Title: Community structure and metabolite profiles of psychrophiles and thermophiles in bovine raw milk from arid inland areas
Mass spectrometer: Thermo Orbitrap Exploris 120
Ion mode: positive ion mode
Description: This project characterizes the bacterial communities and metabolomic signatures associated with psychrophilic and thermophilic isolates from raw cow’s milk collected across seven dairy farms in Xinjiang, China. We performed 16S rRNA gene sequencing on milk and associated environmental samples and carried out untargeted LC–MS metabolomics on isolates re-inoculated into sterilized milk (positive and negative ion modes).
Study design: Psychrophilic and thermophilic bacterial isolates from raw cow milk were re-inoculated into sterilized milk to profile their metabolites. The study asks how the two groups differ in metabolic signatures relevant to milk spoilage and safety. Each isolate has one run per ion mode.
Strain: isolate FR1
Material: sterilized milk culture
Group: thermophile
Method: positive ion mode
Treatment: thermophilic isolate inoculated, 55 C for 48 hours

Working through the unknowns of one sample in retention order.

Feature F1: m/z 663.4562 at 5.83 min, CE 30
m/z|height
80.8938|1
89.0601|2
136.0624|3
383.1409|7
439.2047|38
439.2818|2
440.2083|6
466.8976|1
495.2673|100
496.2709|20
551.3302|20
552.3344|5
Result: Likely Tris(2,4-di-tert-butylphenyl)phosphate, CC(C)(C)c1ccc(OP(=O)(Oc2ccc(C(C)(C)C)cc2C(C)(C)C)Oc2ccc(C(C)(C)C)cc2C(C)(C)C)c(C(C)(C)C)c1 (C42H63O4P, [M+H]+). Likely class: Organic phosphoric acids and derivatives. Confidence 0.82.
Structure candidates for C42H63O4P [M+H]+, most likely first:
Tris(2,4-di-tert-butylphenyl)phosphate, CC(C)(C)c1ccc(OP(=O)(Oc2ccc(C(C)(C)C)cc2C(C)(C)C)Oc2ccc(C(C)(C)C)cc2C(C)(C)C)c(C(C)(C)C)c1 0.82
other 0.18

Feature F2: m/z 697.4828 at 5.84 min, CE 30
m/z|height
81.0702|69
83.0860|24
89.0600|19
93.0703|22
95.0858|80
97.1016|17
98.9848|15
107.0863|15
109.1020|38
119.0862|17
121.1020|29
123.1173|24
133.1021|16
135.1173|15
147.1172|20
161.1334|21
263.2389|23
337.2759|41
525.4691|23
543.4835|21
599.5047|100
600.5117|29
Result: Peaks explained: 599.5047 C39H67O4+, 95.0858 C7H11+. Tentatively the lipid PA 36:4 (C39H69O8P, [M+H]+). Confidence 0.56.

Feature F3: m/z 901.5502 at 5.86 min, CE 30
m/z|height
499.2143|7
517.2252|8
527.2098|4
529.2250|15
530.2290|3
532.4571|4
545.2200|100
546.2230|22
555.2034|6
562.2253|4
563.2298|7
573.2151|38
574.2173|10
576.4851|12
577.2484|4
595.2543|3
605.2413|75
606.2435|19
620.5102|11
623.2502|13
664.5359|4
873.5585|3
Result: Peaks explained: 623.2502 C35H35N4O7+, 605.2413 C35H33N4O6+, 573.2151 C34H29N4O5+, 563.2298 C33H31N4O5+, 562.2253 C35H32NO6+, 545.2200 C33H29N4O4+. C55H73N4O7+; most likely C55H72N4O7 as [M+H]+. No structure assigned. Confidence 0.81.
Structure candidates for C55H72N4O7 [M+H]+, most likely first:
C=Cc1c(C)c2cc3nc(c4c5[nH]c(cc6nc(cc1[nH]2)C(C=O)=C6CC)c(C)c5C(=O)C4(O)C(=O)OC)C(CCC(=O)OCC=C(C)CCCC(C)CCCC(C)CCCC(C)C)C3C 0.30
other 0.70

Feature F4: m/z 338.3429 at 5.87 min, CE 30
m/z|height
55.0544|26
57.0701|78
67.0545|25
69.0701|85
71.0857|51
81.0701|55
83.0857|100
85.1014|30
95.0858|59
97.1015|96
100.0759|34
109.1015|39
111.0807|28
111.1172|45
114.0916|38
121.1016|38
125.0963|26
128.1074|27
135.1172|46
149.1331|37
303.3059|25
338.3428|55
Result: Main product ions: 97.1015 C7H13+, 83.0857 C6H11+, 69.0701 C5H9+, 57.0701 C4H9+. C22H44NO+; most likely C22H43NO as [M+H]+. No structure assigned. Confidence 0.95.

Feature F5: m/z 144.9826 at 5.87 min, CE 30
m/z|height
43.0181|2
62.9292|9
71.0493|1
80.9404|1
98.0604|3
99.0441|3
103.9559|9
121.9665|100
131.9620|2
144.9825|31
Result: Likely inorganic or metal-containing ion. Confidence 0.80.

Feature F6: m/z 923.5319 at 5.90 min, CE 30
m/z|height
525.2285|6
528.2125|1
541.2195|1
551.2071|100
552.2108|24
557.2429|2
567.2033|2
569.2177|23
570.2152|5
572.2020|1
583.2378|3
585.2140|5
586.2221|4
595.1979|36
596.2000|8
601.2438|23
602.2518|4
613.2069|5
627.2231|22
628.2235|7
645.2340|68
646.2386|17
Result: Tentative composition C55H72N4NaO7+. Confidence 0.62.

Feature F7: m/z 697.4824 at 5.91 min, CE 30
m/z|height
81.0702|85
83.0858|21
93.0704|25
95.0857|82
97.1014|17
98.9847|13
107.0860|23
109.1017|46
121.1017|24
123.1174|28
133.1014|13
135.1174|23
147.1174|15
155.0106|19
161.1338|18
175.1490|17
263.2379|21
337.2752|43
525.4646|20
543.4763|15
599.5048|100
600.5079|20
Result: Tentatively the lipid PA 36:4 (C39H69O8P, [M+H]+). Confidence 0.56.

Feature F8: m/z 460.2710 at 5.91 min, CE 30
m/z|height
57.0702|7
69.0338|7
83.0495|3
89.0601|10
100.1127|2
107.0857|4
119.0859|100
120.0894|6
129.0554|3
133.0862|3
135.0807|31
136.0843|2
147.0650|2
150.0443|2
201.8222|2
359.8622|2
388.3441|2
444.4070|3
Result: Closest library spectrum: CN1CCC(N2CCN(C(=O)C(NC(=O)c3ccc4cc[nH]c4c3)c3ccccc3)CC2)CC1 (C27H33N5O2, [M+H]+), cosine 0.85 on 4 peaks; too weak to name it. By mass alone: 135.0807 C9H11O+, 119.0859 C9H11+, 89.0601 C4H9O2+.

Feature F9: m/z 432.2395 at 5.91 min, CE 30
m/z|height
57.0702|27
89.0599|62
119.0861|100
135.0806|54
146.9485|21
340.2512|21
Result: Tentative composition C24H34NO6+. Confidence 0.73.

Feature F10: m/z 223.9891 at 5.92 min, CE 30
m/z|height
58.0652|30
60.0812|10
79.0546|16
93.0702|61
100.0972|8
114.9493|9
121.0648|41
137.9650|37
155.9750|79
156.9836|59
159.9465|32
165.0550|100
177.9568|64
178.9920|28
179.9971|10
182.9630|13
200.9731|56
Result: Likely inorganic or metal-containing ion. This scan alone may not settle the call. Confidence 0.78.

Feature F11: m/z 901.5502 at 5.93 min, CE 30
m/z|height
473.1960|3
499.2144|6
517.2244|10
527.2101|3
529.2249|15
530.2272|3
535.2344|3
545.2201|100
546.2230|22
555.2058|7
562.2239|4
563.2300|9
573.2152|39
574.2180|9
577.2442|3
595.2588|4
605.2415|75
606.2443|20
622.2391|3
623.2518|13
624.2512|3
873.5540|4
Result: C55H73N4O7+; most likely C55H72N4O7 as [M+H]+. No structure assigned. Likely class: Tetrapyrroles and derivatives. Confidence 0.82.
Structure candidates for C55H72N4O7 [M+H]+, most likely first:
C=Cc1c(C)c2cc3nc(c4c5[nH]c(cc6nc(cc1[nH]2)C(C=O)=C6CC)c(C)c5C(=O)C4(O)C(=O)OC)C(CCC(=O)OCC=C(C)CCCC(C)CCCC(C)CCCC(C)C)C3C 0.30
other 0.70

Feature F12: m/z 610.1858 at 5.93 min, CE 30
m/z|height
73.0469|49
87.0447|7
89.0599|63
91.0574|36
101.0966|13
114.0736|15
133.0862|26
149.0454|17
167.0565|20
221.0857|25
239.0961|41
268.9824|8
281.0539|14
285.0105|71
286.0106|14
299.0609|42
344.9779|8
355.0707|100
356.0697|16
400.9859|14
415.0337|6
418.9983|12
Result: By mass alone: 167.0565 C6H7N4O2+, 133.0862 C6H13O3+, 89.0599 C4H9O2+. The spectrum may be mixed.

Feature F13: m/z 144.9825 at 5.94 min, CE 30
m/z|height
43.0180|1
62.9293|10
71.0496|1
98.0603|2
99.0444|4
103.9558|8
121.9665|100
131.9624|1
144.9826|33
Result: Likely inorganic or metal-containing ion. Confidence 0.80.

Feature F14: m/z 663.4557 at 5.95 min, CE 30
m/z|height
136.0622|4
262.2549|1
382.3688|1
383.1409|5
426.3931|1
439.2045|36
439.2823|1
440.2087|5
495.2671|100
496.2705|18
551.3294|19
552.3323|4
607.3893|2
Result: Likely Tris(2,4-di-tert-butylphenyl)phosphate, CC(C)(C)c1ccc(OP(=O)(Oc2ccc(C(C)(C)C)cc2C(C)(C)C)Oc2ccc(C(C)(C)C)cc2C(C)(C)C)c(C(C)(C)C)c1 (C42H63O4P, [M+H]+). Likely class: Organic phosphoric acids and derivatives. Confidence 0.83.
Structure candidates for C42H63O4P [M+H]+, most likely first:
Tris(2,4-di-tert-butylphenyl)phosphate, CC(C)(C)c1ccc(OP(=O)(Oc2ccc(C(C)(C)C)cc2C(C)(C)C)Oc2ccc(C(C)(C)C)cc2C(C)(C)C)c(C(C)(C)C)c1 0.83
other 0.17

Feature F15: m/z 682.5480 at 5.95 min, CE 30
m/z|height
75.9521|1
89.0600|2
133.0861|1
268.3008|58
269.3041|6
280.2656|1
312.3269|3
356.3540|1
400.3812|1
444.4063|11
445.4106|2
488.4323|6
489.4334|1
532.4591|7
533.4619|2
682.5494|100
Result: Formula candidates: C36H76NO10+ (70% of fragment height). Assuming C36H76NO10+: assigned ions: 444.4063 C26H54NO4+, 268.3008 C18H38N+.

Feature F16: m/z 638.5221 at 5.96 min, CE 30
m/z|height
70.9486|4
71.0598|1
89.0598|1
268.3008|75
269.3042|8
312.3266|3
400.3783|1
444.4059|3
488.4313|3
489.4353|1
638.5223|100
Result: Formula candidates: C34H72NO9+ (66% of fragment height).

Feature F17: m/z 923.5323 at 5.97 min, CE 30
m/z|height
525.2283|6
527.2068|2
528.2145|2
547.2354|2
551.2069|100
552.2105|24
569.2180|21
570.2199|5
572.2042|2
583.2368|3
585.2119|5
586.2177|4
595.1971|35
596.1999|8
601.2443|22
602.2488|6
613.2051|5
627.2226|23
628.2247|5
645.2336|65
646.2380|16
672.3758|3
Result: Peaks explained: 645.2336 C35H34N4NaO7+, 627.2226 C35H32N4NaO6+, 601.2443 C34H34N4NaO5+, 595.1971 C34H28N4NaO5+, 585.2119 C33H30N4NaO5+, 569.2180 C33H30N4NaO4+. Tentative composition C55H72N4NaO7+. Confidence 0.62.

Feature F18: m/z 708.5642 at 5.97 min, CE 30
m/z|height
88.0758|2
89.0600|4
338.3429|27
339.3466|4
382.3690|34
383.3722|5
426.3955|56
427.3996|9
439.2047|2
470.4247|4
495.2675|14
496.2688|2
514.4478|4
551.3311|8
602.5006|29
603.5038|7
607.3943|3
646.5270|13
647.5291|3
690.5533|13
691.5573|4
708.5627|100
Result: Formula candidates: C38H78NO10+ (56% of fragment height). If right, neutral C38H77NO10, [M+H]+. Assuming C38H78NO10+: assigned ions: 602.5006 C34H68NO7+, 426.3955 C26H52NO3+, 382.3690 C24H48NO2+. Precursor loses H2O to 690.5533.

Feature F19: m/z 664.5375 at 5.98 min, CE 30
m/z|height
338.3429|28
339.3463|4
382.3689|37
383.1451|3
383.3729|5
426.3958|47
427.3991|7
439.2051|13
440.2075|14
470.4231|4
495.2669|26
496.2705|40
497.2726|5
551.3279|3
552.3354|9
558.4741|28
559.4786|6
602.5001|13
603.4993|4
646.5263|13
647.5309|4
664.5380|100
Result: Precursor loses H2O to 646.5263.

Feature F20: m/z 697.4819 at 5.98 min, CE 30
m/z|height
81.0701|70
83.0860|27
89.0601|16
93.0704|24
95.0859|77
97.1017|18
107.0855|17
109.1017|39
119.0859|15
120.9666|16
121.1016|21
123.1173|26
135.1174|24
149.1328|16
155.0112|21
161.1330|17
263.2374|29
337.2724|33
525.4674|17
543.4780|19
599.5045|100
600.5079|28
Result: Tentatively the lipid PA 36:4 (C39H69O8P, [M+H]+). Confidence 0.56.

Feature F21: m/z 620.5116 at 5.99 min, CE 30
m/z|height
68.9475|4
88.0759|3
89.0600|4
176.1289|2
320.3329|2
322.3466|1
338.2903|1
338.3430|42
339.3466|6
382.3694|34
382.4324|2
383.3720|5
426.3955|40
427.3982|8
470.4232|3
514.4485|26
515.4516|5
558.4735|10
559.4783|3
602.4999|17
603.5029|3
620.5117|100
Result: Tentative composition C34H70NO8+. The call may need more than this one scan. Confidence 0.59.

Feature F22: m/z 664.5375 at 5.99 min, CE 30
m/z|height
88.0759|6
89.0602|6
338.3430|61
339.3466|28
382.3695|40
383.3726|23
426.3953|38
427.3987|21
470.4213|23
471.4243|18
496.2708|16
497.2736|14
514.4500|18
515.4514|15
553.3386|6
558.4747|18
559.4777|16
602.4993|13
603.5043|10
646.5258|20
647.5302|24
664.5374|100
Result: Formula candidates: C36H74NO9+ (47% of fragment height). If right, neutral C36H73NO9, [M+H]+. Precursor loses H2O to 646.5258. By mass alone: 89.0602 C4H9O2+, 88.0759 C4H10NO+.
